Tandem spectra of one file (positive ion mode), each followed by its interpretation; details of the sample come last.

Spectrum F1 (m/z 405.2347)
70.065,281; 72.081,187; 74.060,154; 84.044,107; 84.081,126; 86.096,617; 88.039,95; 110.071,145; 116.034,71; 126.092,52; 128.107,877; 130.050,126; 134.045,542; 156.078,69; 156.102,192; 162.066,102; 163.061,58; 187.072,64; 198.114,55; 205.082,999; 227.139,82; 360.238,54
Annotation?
Likely formula C17H32N4O7 ([M+H]+, ion C17H33N4O7+). Eluted at 184 s.
Peaks: m/z 70.065 C4H8N+; m/z 72.081 C4H10N+; m/z 74.060 C3H8NO+; m/z 84.044 C4H6NO+; m/z 84.081 C5H10N+; m/z 86.096 C5H12N+; m/z 88.039 C3H6NO2+; m/z 110.071 C5H8N3+; m/z 116.034 C4H6NO3+; m/z 126.092 C7H12NO+; m/z 128.107 C7H14NO+; m/z 130.050 C5H8NO3+; m/z 134.045 C4H8NO4+; m/z 156.078 C6H10N3O2+; m/z 156.102 C8H14NO2+; m/z 162.066 C8H8N3O+; m/z 163.061 C7H7N4O+; m/z 187.072 C7H11N2O4+; m/z 205.082 C7H13N2O5+; m/z 227.139 C11H19N2O3+

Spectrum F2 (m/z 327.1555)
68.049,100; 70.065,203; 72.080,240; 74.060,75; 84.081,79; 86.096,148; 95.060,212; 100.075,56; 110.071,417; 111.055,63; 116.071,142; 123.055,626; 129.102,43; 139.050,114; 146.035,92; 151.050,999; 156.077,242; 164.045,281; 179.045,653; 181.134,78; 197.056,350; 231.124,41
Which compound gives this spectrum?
Likely formula C15H22N2O6 ([M+H]+, ion C15H23N2O6+). Eluted at 194 s.
Chance of each structure for C15H22N2O6 [M+H]+: Nipradilol, CC(C)NCC(O)COc1cccc2c1OCC(O[N+](=O)[O-])C2 49%; CCOC(=O)CNC(=O)Cn1ccc(O)c1C(=O)OC(C)(C)C 5%; not listed 46%
Peaks: m/z 68.049 C4H6N+; m/z 70.065 C4H8N+; m/z 72.080 C4H10N+; m/z 74.060 C3H8NO+; m/z 84.081 C5H10N+; m/z 86.096 C5H12N+; m/z 95.060 C5H7N2+; m/z 100.075 C5H10NO+; m/z 111.055 C5H7N2O+; m/z 116.071 C5H10NO2+; m/z 123.055 C6H7N2O+; m/z 129.102 C6H13N2O+; m/z 139.050 C6H7N2O2+; m/z 151.050 C7H7N2O2+; m/z 179.045 C8H7N2O3+; m/z 181.134 C10H17N2O+; m/z 197.056 C8H9N2O4+

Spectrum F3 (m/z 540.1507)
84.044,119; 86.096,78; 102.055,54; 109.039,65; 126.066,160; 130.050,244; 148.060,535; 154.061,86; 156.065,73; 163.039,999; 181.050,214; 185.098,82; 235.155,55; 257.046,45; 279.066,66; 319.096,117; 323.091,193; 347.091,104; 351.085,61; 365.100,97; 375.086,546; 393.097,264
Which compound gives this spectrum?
Fragments with one fitting formula: 156.065 C7H10NO3+, 154.061 C6H8N3O2+, 148.060 C5H10NO4+, 130.050 C5H8NO3+, 126.066 C5H8N3O+, 109.039 C5H5N2O+, 102.055 C4H8NO2+, 86.096 C5H12N+, 84.044 C4H6NO+. No confident formula. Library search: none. Eluted at 190 s.

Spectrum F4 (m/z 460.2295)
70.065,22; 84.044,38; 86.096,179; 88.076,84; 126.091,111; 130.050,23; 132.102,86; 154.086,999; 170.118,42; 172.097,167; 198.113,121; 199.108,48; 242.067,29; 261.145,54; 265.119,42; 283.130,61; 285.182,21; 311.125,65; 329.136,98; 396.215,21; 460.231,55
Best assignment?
Candidate ion formulas, none certain: C20H34N3O9+ (score 0.68, explains 93%); C18H39NO10P+ (score 0.26, explains 92%). If right, neutral C20H33N3O9, [M+H]+. Assuming C20H34N3O9+: fragments: 265.119 C13H17N2O4+, 261.145 C11H21N2O5+, 199.108 C9H15N2O3+, 198.113 C10H16NO3+, 172.097 C8H14NO3+, 170.118 C9H16NO2+, 154.086 C8H12NO2+, 132.102 C6H14NO2+, 126.091 C7H12NO+, 88.076 C4H10NO+, 86.096 C5H12N+. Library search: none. Eluted at 193 s.

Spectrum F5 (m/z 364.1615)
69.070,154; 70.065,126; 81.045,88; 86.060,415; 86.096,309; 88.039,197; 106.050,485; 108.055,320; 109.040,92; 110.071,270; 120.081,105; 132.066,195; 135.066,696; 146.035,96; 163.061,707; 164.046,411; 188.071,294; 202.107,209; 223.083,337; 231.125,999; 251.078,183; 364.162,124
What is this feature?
Mass differences fit C6H10O5 to 202.107. Fragments with one fitting formula: 135.066 C6H7N4+, 132.066 C5H10NO3+, 120.081 C8H10N+, 110.071 C5H8N3+, 109.040 C5H5N2O+, 108.055 C5H6N3+, 106.050 C3H8NO3+, 88.039 C3H6NO2+, 86.096 C5H12N+, 86.060 C4H8NO+, 81.045 C4H5N2+, 70.065 C4H8N+, 69.070 C5H9+. Possible markers: 110.071 (histidine immonium), 86.096 (leucine or isoleucine immonium). Candidate ion formulas, none certain: C16H22N5O5+ (score 0.48, explains 100%). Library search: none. Eluted at 195 s.

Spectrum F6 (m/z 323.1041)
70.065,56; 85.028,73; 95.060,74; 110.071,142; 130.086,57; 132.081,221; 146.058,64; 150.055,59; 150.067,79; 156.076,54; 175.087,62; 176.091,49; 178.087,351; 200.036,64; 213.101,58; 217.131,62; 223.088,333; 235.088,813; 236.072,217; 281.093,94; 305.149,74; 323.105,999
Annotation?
Ion formula probably C13H20N2NaO4S+. Eluted at 186 s.
Peaks: m/z 70.065 C4H8N+; m/z 85.028 C4H5O2+; m/z 95.060 C5H7N2+; m/z 130.086 C6H12NO2+; m/z 132.081 C9H10N+; m/z 146.058 C7H9NNaO+; m/z 150.055 C8H8NO2+; m/z 175.087 C10H11N2O+; m/z 176.091 C7H14NO4+; m/z 178.087 C10H12NO2+; m/z 213.101 C13H13N2O+; m/z 217.131 C11H18N2NaO+; m/z 223.088 C9H16N2NaOS+; m/z 235.088 C10H16N2NaOS+ (C3H4O3 lost); m/z 236.072 C10H15NNaO2S+ (C3H5NO2 lost); m/z 281.093 C11H18N2NaO3S+ (C2H2O lost); m/z 323.105 C13H20N2NaO4S+ precursor

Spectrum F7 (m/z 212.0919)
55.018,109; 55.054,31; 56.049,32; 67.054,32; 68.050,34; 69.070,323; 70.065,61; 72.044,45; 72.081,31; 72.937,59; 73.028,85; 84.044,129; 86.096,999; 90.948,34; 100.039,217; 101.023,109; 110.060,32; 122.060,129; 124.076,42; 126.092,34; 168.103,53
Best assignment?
Composition C10H14NO4+; not identified further. Eluted at 194 s.
Peaks: m/z 55.018 C3H3O+; m/z 69.070 C5H9+; m/z 70.065 C4H8N+; m/z 72.044 C3H6NO+; m/z 73.028 C3H5O2+; m/z 84.044 C4H6NO+; m/z 100.039 C4H6NO2+; m/z 101.023 C4H5O3+; m/z 122.060 C7H8NO+ (C3H6O3 lost); m/z 124.076 C7H10NO+ (C3H4O3 lost)

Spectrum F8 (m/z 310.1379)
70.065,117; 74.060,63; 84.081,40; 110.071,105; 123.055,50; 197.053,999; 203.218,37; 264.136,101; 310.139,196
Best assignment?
Likely formula C12H21N3O5 ([M+Na]+, ion C12H21N3NaO5+). Another ion of the same compound would help confirm this. Eluted at 194 s.
Peaks: m/z 70.065 C4H8N+; m/z 74.060 C3H8NO+; m/z 110.071 C5H8N3+; m/z 123.055 C6H7N2O+; m/z 197.053 C6H10N2NaO4+; m/z 310.139 C12H21N3NaO5+ precursor

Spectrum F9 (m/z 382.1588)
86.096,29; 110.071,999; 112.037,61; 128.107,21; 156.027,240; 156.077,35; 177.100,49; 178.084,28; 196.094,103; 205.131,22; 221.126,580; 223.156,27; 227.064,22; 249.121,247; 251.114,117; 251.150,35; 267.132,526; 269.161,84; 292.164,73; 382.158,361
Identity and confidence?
Ion formula probably C15H25N3NaO7+. Another ion of the same compound would help confirm this. Eluted at 184 s.
Peaks: m/z 110.071 C5H8N3+; m/z 112.037 C3H7NNaO2+; m/z 156.027 C4H7NNaO4+; m/z 177.100 C8H14N2NaO+; m/z 196.094 C8H15NNaO3+; m/z 221.126 C10H18N2NaO2+; m/z 249.121 C11H18N2NaO3+; m/z 267.132 C11H20N2NaO4+; m/z 292.164 C13H23N3NaO3+ (C2H2O4 lost); m/z 382.158 C15H25N3NaO7+ precursor

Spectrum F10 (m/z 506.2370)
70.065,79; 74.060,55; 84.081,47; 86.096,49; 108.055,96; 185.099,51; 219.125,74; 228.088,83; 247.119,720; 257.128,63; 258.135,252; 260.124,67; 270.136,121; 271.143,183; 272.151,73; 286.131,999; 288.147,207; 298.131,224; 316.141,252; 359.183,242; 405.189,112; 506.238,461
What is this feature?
Fragments with one fitting formula: 108.055 C5H6N3+, 74.060 C3H8NO+, 70.065 C4H8N+. No confident formula. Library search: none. Eluted at 186 s.

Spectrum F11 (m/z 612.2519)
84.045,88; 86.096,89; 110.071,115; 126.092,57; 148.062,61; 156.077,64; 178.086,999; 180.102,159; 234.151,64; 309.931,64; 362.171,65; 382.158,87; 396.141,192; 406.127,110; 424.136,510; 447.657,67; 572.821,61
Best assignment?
Fragments with one fitting formula: 156.077 C6H10N3O2+, 148.062 C6H6N5+, 110.071 C5H8N3+, 86.096 C5H12N+, 84.045 C4H6NO+. No confident formula. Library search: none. Eluted at 184 s.

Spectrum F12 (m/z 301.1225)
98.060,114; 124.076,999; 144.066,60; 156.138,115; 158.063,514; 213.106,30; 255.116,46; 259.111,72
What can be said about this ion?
Likely formula C13H20N2O4S ([M+H]+, ion C13H21N2O4S+). Likely class: Carboxylic acids and derivatives. Eluted at 186 s.
Peaks: m/z 98.060 C5H8NO+; m/z 124.076 C7H10NO+; m/z 144.066 C6H10NO3+; m/z 156.138 C9H18NO+; m/z 158.063 C7H12NOS+; m/z 255.116 C12H19N2O2S+ (CH2O2 lost); m/z 259.111 C11H19N2O3S+ (C2H2O lost)

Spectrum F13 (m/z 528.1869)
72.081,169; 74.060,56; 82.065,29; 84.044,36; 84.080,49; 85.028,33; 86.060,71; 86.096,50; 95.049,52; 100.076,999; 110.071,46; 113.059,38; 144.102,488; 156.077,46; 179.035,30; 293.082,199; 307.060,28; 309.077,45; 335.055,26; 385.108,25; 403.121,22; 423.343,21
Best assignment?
Likely formula C27H29NO10 ([M+H]+, ion C27H30NO10+). Likely class: Anthracyclines. Eluted at 190 s.
Chance of each structure for C27H29NO10 [M+H]+: COC1C(N)CC(OC2CC(O)(C(=O)CO)Cc3c(O)c4c(c(O)c32)C(=O)c2ccccc2C4=O)OC1C 37%; not listed 63%
Peaks: m/z 72.081 C4H10N+; m/z 74.060 C3H8NO+; m/z 84.080 C5H10N+; m/z 86.060 C4H8NO+; m/z 86.096 C5H12N+; m/z 95.049 C6H7O+; m/z 100.076 C5H10NO+; m/z 144.102 C7H14NO2+; m/z 293.082 C18H13O4+

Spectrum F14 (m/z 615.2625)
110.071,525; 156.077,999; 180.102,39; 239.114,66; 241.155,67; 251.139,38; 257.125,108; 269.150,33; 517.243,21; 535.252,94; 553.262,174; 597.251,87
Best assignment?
Ion formula probably C25H39N6O12+. Eluted at 192 s.
Peaks: m/z 110.071 C5H8N3+; m/z 156.077 C6H10N3O2+; m/z 239.114 C10H15N4O3+; m/z 241.155 C12H21N2O3+; m/z 257.125 C10H17N4O4+; m/z 535.252 C24H35N6O8+ (CH4O4 lost); m/z 553.262 C24H37N6O9+ (CH2O3 lost); m/z 597.251 C25H37N6O11+ (H2O lost)

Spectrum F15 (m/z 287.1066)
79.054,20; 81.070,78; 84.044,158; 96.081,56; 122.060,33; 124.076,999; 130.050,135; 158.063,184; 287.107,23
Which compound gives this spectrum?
Likely formula C12H18N2O4S ([M+H]+, ion C12H19N2O4S+). Eluted at 191 s.
Chance of each structure for C12H18N2O4S [M+H]+: O=CNC(CCSC1CC(=O)N2CCCC12)C(=O)O (in silico) 10%; not listed 90%
Peaks: m/z 81.070 C6H9+; m/z 84.044 C4H6NO+; m/z 96.081 C6H10N+; m/z 124.076 C7H10NO+; m/z 130.050 C5H8NO3+; m/z 158.063 C7H12NOS+; m/z 287.107 C12H19N2O4S+ precursor

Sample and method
Source: Amycolatopsis japonicum
Acquired on: Orbitrap ID-X
Preparation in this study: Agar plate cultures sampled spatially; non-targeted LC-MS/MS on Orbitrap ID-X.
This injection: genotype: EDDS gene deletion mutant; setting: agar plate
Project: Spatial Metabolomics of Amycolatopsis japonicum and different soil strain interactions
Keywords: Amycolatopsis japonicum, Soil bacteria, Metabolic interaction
